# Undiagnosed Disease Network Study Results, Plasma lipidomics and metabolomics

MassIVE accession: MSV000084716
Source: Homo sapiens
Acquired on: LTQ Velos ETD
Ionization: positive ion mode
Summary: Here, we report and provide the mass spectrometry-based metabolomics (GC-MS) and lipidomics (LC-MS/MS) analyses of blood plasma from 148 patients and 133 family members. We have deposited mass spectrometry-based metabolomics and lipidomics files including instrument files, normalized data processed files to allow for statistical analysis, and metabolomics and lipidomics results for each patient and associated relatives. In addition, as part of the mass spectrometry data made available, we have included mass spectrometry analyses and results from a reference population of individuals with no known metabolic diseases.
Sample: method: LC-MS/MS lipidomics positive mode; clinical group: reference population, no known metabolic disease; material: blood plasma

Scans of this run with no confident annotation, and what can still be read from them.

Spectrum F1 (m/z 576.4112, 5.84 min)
(121.065,0.265)(C8H9O+) (133.086,1.000)(C6H13O3+) (147.081,0.136)(C10H11O+) (165.091,0.406)(C10H13O2+) (177.113,0.283)(C8H17O4+) (209.118,0.177)(C12H17O3+) (233.191,0.489)(C16H25O+) (277.217,0.969)(C18H29O2+) (321.243,0.115) (447.260,0.142)(C22H39O9+)
ID: [M+NH4]+ of C30H54O9; best candidate, uncertain: Anapoe-X-114, CC(C)(C)CC(C)(C)c1ccc(OCCOCCOCCOCCOCCOCCOCCOCCO)cc1.
Chance of each structure for C30H54O9 [M+NH4]+: Anapoe-X-114, CC(C)(C)CC(C)(C)c1ccc(OCCOCCOCCOCCOCCOCCOCCOCCO)cc1 (0.61); other (0.39)

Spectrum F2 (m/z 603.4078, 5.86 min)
(133.031,0.047) (177.124,0.071) (277.178,0.150) (321.195,0.187) (491.269,0.304) (515.323,0.107)(C27H47O9+ loss of C5H12O) (545.332,1.000)(C28H49O10+ loss of C4H10) (559.381,0.121) (585.411,0.058) (603.407,0.073)(C32H59O10+ precursor)
ID: Ion C32H59O10+, likely [M+H]+ of C32H58O10; structure open. This scan alone may not settle the call.
Chance of each structure for C32H58O10 [M+H]+: Igepal CA, CC(C)(C)CC(C)(C)c1ccc(OCCOCCOCCOCCOCCOCCOCCOCCOCCO)cc1 (0.21); CCCCCCCCc1ccc(OCCOCCOCCOCCOCCOCCOCCOCCOCCO)cc1 (0.08); other (0.71)

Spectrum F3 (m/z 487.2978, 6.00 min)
(319.110,0.181)(C17H20O4P+) (375.172,1.000)(C21H28O4P+) (431.235,0.138)(C25H36O4P+ loss of C4H8)
ID: [M+H]+ of C29H43O4P; best candidate, uncertain: CC(C)(C)c1cc2c(c(C(C)(C)C)c1)OP(=O)(O)Oc1c(cc(C(C)(C)C)cc1C(C)(C)C)C2.
Chance of each structure for C29H43O4P [M+H]+: CC(C)(C)c1cc2c(c(C(C)(C)C)c1)OP(=O)(O)Oc1c(cc(C(C)(C)C)cc1C(C)(C)C)C2 (0.54); CC(C)(C)c1ccc2c(C(C)(C)C)c1Cc1c(C(C)(C)C)ccc(c1C(C)(C)C)OP(=O)(O)O2 (0.04); COP1(=O)Oc2c(cc(C(C)(C)C)cc2C(C)(C)C)-c2cc(C(C)(C)C)cc(C(C)(C)C)c2O1 (0.04); CC(C)(C)c1cc2c(c(C(C)(C)C)c1)Cc1c(cc(C(C)(C)C)cc1C(C)(C)C)OP(=O)(O)O2 (0.04); other (0.34)

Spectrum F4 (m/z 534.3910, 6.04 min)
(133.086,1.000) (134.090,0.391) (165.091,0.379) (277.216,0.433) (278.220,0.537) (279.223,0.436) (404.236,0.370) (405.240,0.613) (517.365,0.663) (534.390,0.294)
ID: Best ion formula, uncertain: C28H54NO8+. What was isolated is the M+2 isotope of that ion.

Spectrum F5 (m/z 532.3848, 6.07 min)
(121.065,0.352)(C8H9O+) (133.086,1.000) (147.081,0.138)(C10H11O+) (165.091,0.503)(C10H13O2+) (177.112,0.291) (209.117,0.259)(C12H17O3+) (233.190,0.448)(C16H25O+ (piece *CCOc1ccc(C(C)(C)CC(C)(C)C)cc1)) (277.217,0.891)(C18H29O2+ (piece *CCOCCOc1ccc(C(C)(C)CC(C)(C)C)cc1)) (403.233,0.343)(C20H35O8+ (piece *c1ccc(OCCOCCOCCOCCOCCOCCOCCO)cc1)) (515.359,0.125)(C28H51O8+ loss of NH3)
ID: [M+NH4]+ of C28H50O8, probably CC(C)(C)CC(C)(C)c1ccc(OCCOCCOCCOCCOCCOCCOCCO)cc1.
Chance of each structure for C28H50O8 [M+NH4]+: CC(C)(C)CC(C)(C)c1ccc(OCCOCCOCCOCCOCCOCCOCCO)cc1 (0.73); other (0.27)

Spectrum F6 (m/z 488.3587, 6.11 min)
(121.065,0.440)(C8H9O+) (133.086,1.000) (165.091,0.732)(C10H13O2+) (177.112,0.286) (209.118,0.335)(C12H17O3+) (233.190,0.403)(C16H25O+ (piece *CCOc1ccc(C(C)(C)CC(C)(C)C)cc1)) (277.217,0.853) (359.207,0.841)(C18H31O7+ (piece *c1ccc(OCCOCCOCCOCCOCCOCCO)cc1)) (376.176,0.225) (471.332,0.181)(C26H47O7+ loss of NH3)
ID: [M+NH4]+ of C26H46O7, probably CC(C)(C)CC(C)(C)c1ccc(OCCOCCOCCOCCOCCOCCO)cc1.
Chance of each structure for C26H46O7 [M+NH4]+: CC(C)(C)CC(C)(C)c1ccc(OCCOCCOCCOCCOCCOCCO)cc1 (0.73); other (0.27)

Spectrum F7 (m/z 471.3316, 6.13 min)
(121.065,0.906)(C8H9O+) (133.086,1.000) (147.081,0.255)(C10H11O+) (149.096,0.065)(C10H13O+) (165.091,0.889)(C10H13O2+) (177.112,0.216) (209.118,0.261)(C12H17O3+) (233.190,0.752)(C16H25O+) (277.217,0.913)(C18H29O2+) (359.207,0.186)(C18H31O7+)
ID: [M+H]+ of C26H46O7; best candidate, uncertain: CC(C)(C)CC(C)(C)c1ccc(OCCOCCOCCOCCOCCOCCO)cc1. Likely class: Benzene and substituted derivatives.
Chance of each structure for C26H46O7 [M+H]+: CC(C)(C)CC(C)(C)c1ccc(OCCOCCOCCOCCOCCOCCO)cc1 (0.67); other (0.33)

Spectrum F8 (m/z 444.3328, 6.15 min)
(121.065,0.356)(C8H9O+) (133.086,0.530) (165.091,0.521)(C10H13O2+) (177.112,0.094) (209.118,0.254)(C12H17O3+) (227.128,0.075)(C12H19O4+) (233.190,0.172)(C16H25O+ (piece *CCOc1ccc(C(C)(C)CC(C)(C)C)cc1)) (277.217,0.310) (315.181,1.000)(C16H27O6+ (piece *c1ccc(OCCOCCOCCOCCOCCO)cc1)) (427.306,0.104)(C24H43O6+ loss of NH3)
ID: [M+NH4]+ of C24H42O6, probably CC(C)(C)CC(C)(C)c1ccc(OCCOCCOCCOCCOCCO)cc1.
Chance of each structure for C24H42O6 [M+NH4]+: CC(C)(C)CC(C)(C)c1ccc(OCCOCCOCCOCCOCCO)cc1 (0.71); CCCCCC(C)(C)c1ccc(OCCOCCOCCOCCOCCO)cc1 (0.04); other (0.25)

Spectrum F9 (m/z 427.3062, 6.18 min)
(121.065,1.000)(C8H9O+) (133.086,0.854) (147.081,0.186)(C10H11O+) (165.091,0.940)(C10H13O2+) (177.113,0.139) (209.118,0.329)(C12H17O3+) (227.128,0.082)(C12H19O4+) (233.191,0.491)(C16H25O+) (277.217,0.533)(C18H29O2+) (315.181,0.500)(C16H27O6+)
ID: [M+H]+ of C24H42O6; best candidate, uncertain: CC(C)(C)CC(C)(C)c1ccc(OCCOCCOCCOCCOCCO)cc1.
Chance of each structure for C24H42O6 [M+H]+: CC(C)(C)CC(C)(C)c1ccc(OCCOCCOCCOCCOCCO)cc1 (0.69); CCCCCC(C)(C)c1ccc(OCCOCCOCCOCCOCCO)cc1 (0.04); other (0.27)

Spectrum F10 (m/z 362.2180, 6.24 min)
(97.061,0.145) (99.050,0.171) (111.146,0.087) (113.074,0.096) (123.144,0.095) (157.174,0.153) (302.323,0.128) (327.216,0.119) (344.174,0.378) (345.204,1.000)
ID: Ion formula C17H32NO7+; adduct and structure open. This scan alone may not settle the call.

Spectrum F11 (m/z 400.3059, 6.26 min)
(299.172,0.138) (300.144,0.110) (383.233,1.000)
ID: Best ion formula, uncertain: C22H42NO5+. This scan alone may not settle the call. Much of the strong signal is not assigned to this ion.

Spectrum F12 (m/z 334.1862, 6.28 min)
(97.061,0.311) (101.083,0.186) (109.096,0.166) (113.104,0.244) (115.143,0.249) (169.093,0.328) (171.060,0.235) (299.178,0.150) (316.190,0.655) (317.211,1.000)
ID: Ion formula C15H28NO7+; adduct and structure open. This scan alone may not settle the call.

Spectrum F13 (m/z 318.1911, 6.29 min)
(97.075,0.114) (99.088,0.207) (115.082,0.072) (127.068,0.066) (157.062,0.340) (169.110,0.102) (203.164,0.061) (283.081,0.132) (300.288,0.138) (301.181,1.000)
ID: Ion formula C15H28NO6+; adduct and structure open. This scan alone may not settle the call. Much of the strong signal is not assigned to this ion.

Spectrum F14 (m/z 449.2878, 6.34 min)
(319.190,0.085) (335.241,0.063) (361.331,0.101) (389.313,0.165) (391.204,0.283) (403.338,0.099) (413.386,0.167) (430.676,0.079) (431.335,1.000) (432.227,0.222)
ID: Ion formula C24H42NaO6+; adduct and structure open. This ion alone may not settle the call.

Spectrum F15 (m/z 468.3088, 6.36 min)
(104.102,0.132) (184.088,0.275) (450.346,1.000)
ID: Ion formula C22H47NO7P+; adduct and structure open. This scan alone may not settle the call. Much of the strong signal is not assigned to this ion.

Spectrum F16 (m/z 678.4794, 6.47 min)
(121.065,0.118)(C8H9O+) (131.071,0.099)(C6H11O3+) (133.086,1.000)(C6H13O3+) (147.081,0.090)(C10H11O+) (165.091,0.189)(C10H13O2+) (177.113,0.292)(C8H17O4+) (247.206,0.426)(C17H27O+) (273.222,0.094)(C19H29O+) (291.233,0.804)(C19H31O2+) (335.259,0.094)(C21H35O3+)
ID: Tentatively CCCCCCCCCc1ccc(OCCOCCOCCOCCOCCOCCOCCOCCOCCOCCO)cc1 or a related isomer (C35H64O11, [M+NH4]+).
Chance of each structure for C35H64O11 [M+NH4]+: CCCCCCCCCc1ccc(OCCOCCOCCOCCOCCOCCOCCOCCOCCOCCO)cc1 (0.34); CC(C)CC(C)CC(C)c1ccc(OCCOCCOCCOCCOCCOCCOCCOCCOCCOCCO)cc1 (0.06); CCC(C)CCC(CC)c1ccc(OCCOCCOCCOCCOCCOCCOCCOCCOCCOCCO)cc1 (0.06); CCCCCCC(C)(C)c1ccc(OCCOCCOCCOCCOCCOCCOCCOCCOCCOCCO)cc1 (0.04); CC(C)CCCCCCc1ccc(OCCOCCOCCOCCOCCOCCOCCOCCOCCOCCO)cc1 (0.03); other (0.47)

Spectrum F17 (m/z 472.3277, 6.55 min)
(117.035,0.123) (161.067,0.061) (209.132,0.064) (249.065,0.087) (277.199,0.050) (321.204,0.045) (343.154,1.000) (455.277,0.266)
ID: Ion formula C25H46NO7+; adduct and structure open. This scan alone may not settle the call. Much of the strong signal is not assigned to this ion.

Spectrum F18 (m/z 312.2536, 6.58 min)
(95.048,0.043) (109.101,0.068)(C8H13+) (121.065,0.282)(C8H9O+) (138.946,0.041) (165.091,0.204)(C10H13O2+) (183.102,1.000)(C10H15O3+) (253.193,0.052) (267.843,0.042) (294.254,0.085) (312.255,0.118)(C18H34NO3+ precursor)
ID: Best ion formula, uncertain: C18H34NO3+. This scan alone may not settle the call.

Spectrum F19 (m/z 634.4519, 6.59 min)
(121.065,0.147)(C8H9O+) (131.071,0.082)(C6H11O3+) (133.086,1.000)(C6H13O3+) (147.081,0.086)(C10H11O+) (165.091,0.253)(C10H13O2+) (177.112,0.289)(C8H17O4+) (209.118,0.131)(C12H17O3+) (247.206,0.375)(C17H27O+) (291.232,0.792)(C19H31O2+) (335.259,0.124)(C21H35O3+)
ID: [M+NH4]+ of C33H60O10; best candidate, uncertain: Nonoxynol-9, CCCCCCCCCc1ccc(OCCOCCOCCOCCOCCOCCOCCOCCOCCO)cc1.
Chance of each structure for C33H60O10 [M+NH4]+: Nonoxynol-9, CCCCCCCCCc1ccc(OCCOCCOCCOCCOCCOCCOCCOCCOCCO)cc1 (0.52); CCC(C)CCC(CC)c1ccc(OCCOCCOCCOCCOCCOCCOCCOCCOCCO)cc1 (0.07); CCC(C)CC(C)(CC)c1ccc(OCCOCCOCCOCCOCCOCCOCCOCCOCCO)cc1 (0.06); CCCCCCC(C)(C)c1ccc(OCCOCCOCCOCCOCCOCCOCCOCCOCCO)cc1 (0.05); other (0.30)

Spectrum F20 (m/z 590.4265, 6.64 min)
(104.107,0.386) (121.065,0.127)(C8H9O+) (133.086,0.472) (146.982,0.095) (165.091,0.167)(C10H13O2+) (177.112,0.113) (209.118,0.072)(C12H17O3+) (247.206,0.275)(C17H27O+) (291.232,0.410)(C19H31O2+) (531.249,1.000)
ID: Ion formula C31H60NO9+; adduct and structure open. Likely class: Phenol ethers.

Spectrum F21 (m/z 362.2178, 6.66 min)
(99.096,0.178) (111.079,0.080) (113.075,0.149) (123.138,0.063) (141.088,0.062) (157.066,0.101) (302.193,0.068) (326.886,0.122) (344.308,0.291) (345.192,1.000)(C17H29O7+ loss of NH3)
ID: Ion C17H32NO7+, likely [M+NH4]+ of C17H28O7; structure open. This scan alone may not settle the call.

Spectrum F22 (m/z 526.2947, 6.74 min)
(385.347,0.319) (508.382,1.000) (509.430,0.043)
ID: Ion formula C27H45NO7P+; adduct and structure open. This scan alone may not settle the call.

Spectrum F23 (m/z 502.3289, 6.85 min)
(125.000,0.028)(C2H6O4P+) (133.086,0.007) (163.016,0.047)(C5H8O4P+) (181.027,0.020)(C5H10O5P+) (184.074,0.013)(C5H15NO4P+) (361.275,0.015)(C23H37O3+) (443.257,0.162)(C23H40O6P+ loss of C3H9N) (444.261,0.031) (502.331,1.000)(C26H49NO6P+ precursor)
ID: Best ion formula, uncertain: C26H49NO6P+.

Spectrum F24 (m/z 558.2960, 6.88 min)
(104.107,1.000)(C5H14NO+) (319.195,0.049) (499.223,0.450)(C23H41KO7P+ loss of C3H9N) (558.292,0.141)(C26H50KNO7P+ precursor)
ID: Likely the lipid LPC 18:2 (C26H50NO7P, [M+K]+). This ion alone may not settle the call.

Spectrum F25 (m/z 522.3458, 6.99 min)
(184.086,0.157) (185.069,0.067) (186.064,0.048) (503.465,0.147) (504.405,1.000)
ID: Best ion formula, uncertain: C26H51NO7P+. What was isolated is the M+2 isotope of that ion.

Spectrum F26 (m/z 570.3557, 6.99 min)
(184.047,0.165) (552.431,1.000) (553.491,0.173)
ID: Best ion formula, uncertain: C30H53NO7P+. This scan alone may not settle the call. Much of the strong signal is not assigned to this ion.

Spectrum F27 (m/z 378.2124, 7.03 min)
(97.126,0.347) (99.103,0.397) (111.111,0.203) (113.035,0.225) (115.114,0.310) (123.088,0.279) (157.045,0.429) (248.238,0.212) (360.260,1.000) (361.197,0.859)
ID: Best ion formula, uncertain: C17H32NO8+. This scan alone may not settle the call.

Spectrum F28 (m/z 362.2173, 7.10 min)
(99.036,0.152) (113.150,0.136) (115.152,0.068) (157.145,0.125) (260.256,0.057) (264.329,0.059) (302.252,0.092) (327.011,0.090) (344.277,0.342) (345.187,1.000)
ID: Ion formula C17H32NO7+; adduct and structure open. This scan alone may not settle the call.

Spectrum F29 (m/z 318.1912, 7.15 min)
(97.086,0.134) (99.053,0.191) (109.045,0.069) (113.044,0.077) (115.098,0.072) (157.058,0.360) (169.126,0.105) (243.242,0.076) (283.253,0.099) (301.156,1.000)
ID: Ion formula C15H28NO6+; adduct and structure open. This scan alone may not settle the call.

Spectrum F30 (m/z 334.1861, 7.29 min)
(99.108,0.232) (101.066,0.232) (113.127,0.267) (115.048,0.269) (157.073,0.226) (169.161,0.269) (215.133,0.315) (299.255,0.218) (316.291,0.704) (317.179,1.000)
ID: Ion formula C15H28NO7+; adduct and structure open. This scan alone may not settle the call.
